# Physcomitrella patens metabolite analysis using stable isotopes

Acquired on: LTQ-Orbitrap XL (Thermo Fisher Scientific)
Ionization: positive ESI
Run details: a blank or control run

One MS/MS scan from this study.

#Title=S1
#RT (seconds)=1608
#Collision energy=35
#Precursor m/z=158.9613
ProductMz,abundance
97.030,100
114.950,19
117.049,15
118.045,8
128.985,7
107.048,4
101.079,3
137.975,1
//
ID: Reads as inorganic or metal-containing ion. This scan alone may not settle the call.
